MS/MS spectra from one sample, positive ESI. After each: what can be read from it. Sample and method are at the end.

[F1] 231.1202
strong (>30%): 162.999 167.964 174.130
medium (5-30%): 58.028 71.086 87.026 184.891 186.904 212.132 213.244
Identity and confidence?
Low-mass fragments fit 71.086 C5H11+, 58.028 C2H4NO+. RT = 6.1 min

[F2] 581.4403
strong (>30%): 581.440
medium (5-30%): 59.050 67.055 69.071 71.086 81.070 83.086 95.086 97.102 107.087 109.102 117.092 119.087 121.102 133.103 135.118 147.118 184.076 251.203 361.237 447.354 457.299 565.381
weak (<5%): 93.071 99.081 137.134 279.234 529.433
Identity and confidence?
Low-mass fragments fit 109.102 C8H13+, 99.081 C6H11O+, 97.102 C7H13+, 95.086 C7H11+, 93.071 C7H9+, 83.086 C6H11+, 81.070 C6H9+, 71.086 C5H11+, 69.071 C5H9+, 67.055 C5H7+, 59.050 C3H7O+. RT = 5.6 min

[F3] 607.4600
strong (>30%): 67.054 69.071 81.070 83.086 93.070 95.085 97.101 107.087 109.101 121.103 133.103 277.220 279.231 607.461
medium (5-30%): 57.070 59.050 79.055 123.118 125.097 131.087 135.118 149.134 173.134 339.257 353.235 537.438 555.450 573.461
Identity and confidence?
Low-mass fragments fit 173.134 C13H17+, 109.101 C8H13+, 97.101 C7H13+, 95.085 C7H11+, 93.070 C7H9+, 83.086 C6H11+, 81.070 C6H9+, 79.055 C6H7+, 69.071 C5H9+, 67.054 C5H7+, 59.050 C3H7O+, 57.070 C4H9+. RT = 5.7 min

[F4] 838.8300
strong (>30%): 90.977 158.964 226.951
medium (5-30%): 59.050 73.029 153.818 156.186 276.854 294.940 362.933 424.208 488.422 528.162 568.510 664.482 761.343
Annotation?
Low-mass fragments fit 73.029 C3H5O2+, 59.050 C3H7O+. RT = 6.5 min

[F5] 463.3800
strong (>30%): 463.380 [C29H51O4+ (precursor)]
medium (5-30%): 57.070 [C4H9+] 71.086 [C5H11+] 81.070 [C6H9+] 89.060 95.086 [C7H11+] 166.123 177.092 [C11H13O2+] 211.132 [C12H19O3+] 445.372
weak (<5%): 69.070 [C5H9+] 76.046 83.086 [C6H11+] 93.070 [C7H9+] 97.102 [C7H13+] 109.102 [C8H13+] 121.102 [C9H13+] 124.112 133.086 135.957 165.165 [C12H21+] 173.134 [C13H17+] 183.100 239.163 [C14H23O3+] 275.199 [C18H27O2+ (C11H24O2 lost)] 318.287 334.358 427.360
What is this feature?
C29H51O4+; most likely C29H50O4 as [M+H]+. No structure assigned. A better scan would help confirm this. Estimated probability 0.73. RT = 5.7 min.
Structure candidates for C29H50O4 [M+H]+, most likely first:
  CC1=C(C)C(=O)C2(CCC(C)(O)CCCC(C)CCCC(C)CCCC(C)C)OC2(C)C1=O, p=0.10
  Alpha-Tocospiro A, CC(=O)C1(O)C(C)=C(C)C(=O)C12CCC(C)(CCCC(C)CCCC(C)CCCC(C)C)O2, p=0.06
  CC1=C(CCC(C)(O)CCCC(C)CCCC(C)CCCC(C)C)C(=O)C2(C)OC2(C)C1=O, p=0.06
  CC(=O)C12OC(C)(CCCC(C)CCCC(C)CCCC(C)C)CCC1(O)C(=O)C(C)=C2C, p=0.05
  CC1=C(C)C(=O)C2(CCC(C)(CCCC(C)CCCC(C)CCCC(C)C)O2)C(C)(O)C1=O, p=0.03
  none of these, p=0.70

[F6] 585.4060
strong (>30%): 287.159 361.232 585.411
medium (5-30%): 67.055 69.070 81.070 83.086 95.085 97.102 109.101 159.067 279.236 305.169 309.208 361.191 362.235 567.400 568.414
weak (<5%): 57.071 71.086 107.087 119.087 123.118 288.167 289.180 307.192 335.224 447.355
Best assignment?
Low-mass fragments fit 109.101 C8H13+, 97.102 C7H13+, 95.085 C7H11+, 83.086 C6H11+, 81.070 C6H9+, 69.070 C5H9+, 67.055 C5H7+. RT = 5.7 min

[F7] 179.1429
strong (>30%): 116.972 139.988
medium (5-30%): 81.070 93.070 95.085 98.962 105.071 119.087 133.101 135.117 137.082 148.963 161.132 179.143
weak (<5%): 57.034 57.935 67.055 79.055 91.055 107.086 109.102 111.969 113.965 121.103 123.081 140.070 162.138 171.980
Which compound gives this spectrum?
Tentative composition C12H19O+. May be an in-source fragment. Some main peaks are unassigned, so the spectrum may be mixed. RT = 5.8 min

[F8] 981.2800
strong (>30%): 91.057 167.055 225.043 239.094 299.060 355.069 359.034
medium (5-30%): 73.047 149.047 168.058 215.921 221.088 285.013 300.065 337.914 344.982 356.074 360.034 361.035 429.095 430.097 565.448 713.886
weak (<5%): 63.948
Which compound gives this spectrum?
Reads as siloxane background ion. Estimated probability 0.95. RT = 6.7 min

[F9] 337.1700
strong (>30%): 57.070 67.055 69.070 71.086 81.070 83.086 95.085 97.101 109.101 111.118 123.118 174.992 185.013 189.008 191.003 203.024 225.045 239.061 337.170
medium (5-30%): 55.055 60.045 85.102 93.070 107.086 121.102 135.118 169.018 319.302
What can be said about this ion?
Low-mass fragments fit 121.102 C9H13+, 111.118 C8H15+, 109.101 C8H13+, 107.086 C8H11+, 97.101 C7H13+, 95.085 C7H11+, 93.070 C7H9+, 85.102 C6H13+, 83.086 C6H11+, 81.070 C6H9+, 71.086 C5H11+, 69.070 C5H9+, 67.055 C5H7+, 60.045 C2H6NO+, 57.070 C4H9+, 55.055 C4H7+. RT = 5.6 min

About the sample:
Source: Homo sapiens
MS platform: Q Exactive
Preparation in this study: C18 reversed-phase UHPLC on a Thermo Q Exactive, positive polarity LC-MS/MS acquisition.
Method: C18 RP-UHPLC, positive mode, Q Exactive
Material: blood plasma
Title: ONR HumanStudy
